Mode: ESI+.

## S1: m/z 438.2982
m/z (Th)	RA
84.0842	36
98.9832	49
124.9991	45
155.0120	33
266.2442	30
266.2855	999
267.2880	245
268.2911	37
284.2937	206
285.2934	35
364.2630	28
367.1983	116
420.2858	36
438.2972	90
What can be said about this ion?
Ion formula C21H45NO6P+; adduct and structure open. Observed at 6.6 min.

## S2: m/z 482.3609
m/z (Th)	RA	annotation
71.0738	36
86.0962	133	C5H12N+
104.1067	877	C5H14NO+
124.9994	449	C2H6O4P+
181.0265	162	C5H10O5P+
184.0739	999	C5H15NO4P+
185.0769	56
240.1022	173
339.2911	339
340.2908	93
480.2847	41
480.3445	489
482.3631	343	C24H53NO6P+ (precursor)
What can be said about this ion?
Likely the lipid LPC O-16:0 (C24H52NO6P, [M+H]+). Observed at 6.6 min.

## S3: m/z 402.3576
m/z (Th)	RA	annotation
85.0275	124	C4H5O2+
95.0868	10
144.1033	12
269.2532	16
283.2635	999	C18H35O2+ (loss of C5H13NO2)
284.2658	193
285.2693	43
341.2692	31
343.1966	29
361.2054	16
400.3407	112
402.3554	67	C23H48NO4+ (precursor)
What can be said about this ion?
[M]+ of C23H48NO4; a weak lead is 2-hexadecanoyloxyethyl-bis(2-hydroxyethyl)-methylazanium, CCCCCCCCCCCCCCCC(=O)OCC[N+](C)(CCO)CCO or something close to it. This scan alone may not settle the call. Observed at 6.9 min.
Chance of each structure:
  2-hexadecanoyloxyethyl-bis(2-hydroxyethyl)-methylazanium, CCCCCCCCCCCCCCCC(=O)OCC[N+](C)(CCO)CCO as [M]+: 64%
  2-[2-[2-(methylamino)ethoxy]ethoxy]ethyl hexadecanoate, CCCCCCCCCCCCCCCC(=O)OCCOCCOCCNC as [M+H]+: 3%
  not listed: 33%

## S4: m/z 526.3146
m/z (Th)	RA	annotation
86.0969	22
88.0388	51	C3H6NO2+
95.0847	16
98.9848	32
104.1063	25
109.1022	19
125.0005	54	C2H6O4P+
155.0108	56	C3H8O5P+
173.0186	37
184.0736	999	C5H15NO4P+
185.0786	56
341.3059	439	C21H41O3+ (loss of C3H8NO6P)
342.3076	110
343.3102	18
354.3034	34
355.3078	15
421.2766	15
487.8103	12
Annotation?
A weak lead: LPS 18:0, C24H48NO9P, [M+H]+. Observed at 6.9 min.

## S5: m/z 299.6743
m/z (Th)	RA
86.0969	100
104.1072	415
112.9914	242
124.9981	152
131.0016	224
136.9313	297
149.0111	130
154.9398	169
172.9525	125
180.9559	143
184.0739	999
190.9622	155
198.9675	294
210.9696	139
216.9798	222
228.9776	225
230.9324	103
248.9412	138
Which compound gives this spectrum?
No confident match or formula. Observed at 7.0 min.

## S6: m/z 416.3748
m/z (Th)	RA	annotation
88.0753	51	C4H10NO+
114.0915	36
132.1013	919	C6H14NO2+
133.1049	97
150.1133	90	C6H16NO3+
283.2688	123
311.2946	999	C20H39O2+ (loss of C4H11NO2)
312.3027	180
313.3030	79
342.8759	42
343.1967	246
344.1964	41
361.2091	95
416.3765	372	C24H50NO4+ (precursor)
Annotation?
[M+H]+ of C24H49NO4; a weak lead is CCCCCCCCCCCCCCCCCC(=O)OCCN(CCO)CCO or something close to it. Likely class: Fatty Acyls. Observed at 7.4 min.
Chance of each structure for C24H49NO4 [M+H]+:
  CCCCCCCCCCCCCCCCCC(=O)OCCN(CCO)CCO: 61%
  not listed: 39%

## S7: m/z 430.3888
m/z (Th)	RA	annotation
311.2950	999	C20H39O2+ (loss of C5H13NO2)
312.2996	222
313.3051	25
430.3890	112	C25H52NO4+ (precursor)
Best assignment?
[M]+ of C25H52NO4; a weak lead is bis(2-hydroxyethyl)-methyl-(2-octadecanoyloxyethyl)azanium, CCCCCCCCCCCCCCCCCC(=O)OCC[N+](C)(CCO)CCO or something close to it. Observed at 7.4 min.
Chance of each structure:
  bis(2-hydroxyethyl)-methyl-(2-octadecanoyloxyethyl)azanium, CCCCCCCCCCCCCCCCCC(=O)OCC[N+](C)(CCO)CCO as [M]+: 62%
  2-(2-prop-2-enoxyethoxy)ethyl octadecanoate, C=CCOCCOCCOC(=O)CCCCCCCCCCCCCCCCC as [M+NH4]+: 4%
  2-[2-[2-(methylamino)ethoxy]ethoxy]ethyl octadecanoate, CCCCCCCCCCCCCCCCCC(=O)OCCOCCOCCNC as [M+H]+: 3%
  not listed: 31%

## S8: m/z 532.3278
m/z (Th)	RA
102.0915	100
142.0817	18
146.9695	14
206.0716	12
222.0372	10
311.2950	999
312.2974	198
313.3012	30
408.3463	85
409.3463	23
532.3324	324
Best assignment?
Tentative formulas, best first: C25H51NNaO7S+, score 0.09. Observed at 7.5 min.

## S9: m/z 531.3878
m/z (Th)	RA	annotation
102.0924	20
142.0855	7
206.0714	10
311.2949	215	C20H39O2+
312.3006	54
349.1848	6
408.3446	15
531.3871	999	C27H56NaO8+ (precursor)
What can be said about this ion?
Ion C27H56NaO8+, likely [M+Na]+ of C27H56O8; structure open. Likely class: Organooxygen compounds. This ion alone may not settle the call. Observed at 7.5 min.

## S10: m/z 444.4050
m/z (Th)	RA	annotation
216.9803	17
258.0454	22
264.2661	22
311.2952	999	C20H39O2+ (loss of C6H15NO2)
312.2987	267
313.3027	24
325.3109	22
426.3255	17
444.4041	171	C26H54NO4+ (precursor)
What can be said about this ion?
Ion formula probably C26H54NO4+. Observed at 7.9 min.
Chance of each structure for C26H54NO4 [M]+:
  CCCCCCCCCCCCCCCCCC(=O)OCC[N+](C)(C)CCOCCO (in silico): 11%
  not listed: 89%

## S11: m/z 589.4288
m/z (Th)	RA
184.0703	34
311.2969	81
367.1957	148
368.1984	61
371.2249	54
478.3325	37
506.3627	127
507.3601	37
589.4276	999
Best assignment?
Ion formula probably C32H61O9+. This scan alone may not settle the call. Observed at 7.9 min.

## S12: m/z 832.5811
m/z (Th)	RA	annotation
86.0967	64	C5H12N+
124.9995	19
146.9816	279	C2H5NaO4P+
184.0735	999
185.0758	42
341.3046	33
489.2386	20
627.5341	93
628.5387	32
649.5171	329
650.5206	147
651.5311	68
652.6021	33
773.5099	235	C43H75NaO8P+ (loss of C3H9N)
774.5126	154
775.5120	28
776.5966	34
832.5827	409	C46H84NNaO8P+ (precursor)
Best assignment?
Ion formula probably C46H84NNaO8P+. Likely class: Glycerophospholipids. Observed at 8.5 min.

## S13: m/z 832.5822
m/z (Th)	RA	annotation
86.0965	87	C5H12N+
146.9821	578	C2H5NaO4P+
164.9919	40	C2H7NaO5P+
184.0735	411
185.0766	30
341.3067	67
489.2385	40	C25H39NaO6P+
627.5359	159	C41H71O4+
628.5377	82	C35H76NNaO4P+
649.5172	771
650.5209	351
651.5259	89
652.6020	27
773.5095	694	C43H75NaO8P+ (loss of C3H9N)
774.5119	312
775.5124	77
776.5963	35
832.5838	999	C46H84NNaO8P+ (precursor)
Which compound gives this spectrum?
Ion formula probably C46H84NNaO8P+. Likely class: Glycerophospholipids. Observed at 8.9 min.

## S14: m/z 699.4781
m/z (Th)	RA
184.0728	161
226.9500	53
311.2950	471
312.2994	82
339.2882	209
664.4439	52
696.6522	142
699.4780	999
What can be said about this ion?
A weak lead: PC 30:4, C38H68NO8P, [M+H]+. The selected precursor is its M+1 isotope peak. Observed at 8.9 min.

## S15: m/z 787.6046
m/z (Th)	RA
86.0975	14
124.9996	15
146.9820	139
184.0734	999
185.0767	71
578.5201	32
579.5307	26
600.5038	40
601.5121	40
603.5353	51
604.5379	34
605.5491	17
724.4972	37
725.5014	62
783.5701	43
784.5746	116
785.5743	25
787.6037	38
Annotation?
Ion formula C44H85NO8P+; adduct and structure open. Likely class: Glycerophospholipids. The selected precursor is its M+1 isotope peak. Observed at 9.1 min.

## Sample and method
Organism or sample type: Mus musculus
Acquired on: impact
Preparation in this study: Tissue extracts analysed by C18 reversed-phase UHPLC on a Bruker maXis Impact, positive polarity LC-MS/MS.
Sample: method: C18 RP-UHPLC positive maXis Impact; treatment: GBS colonization; material: vagina
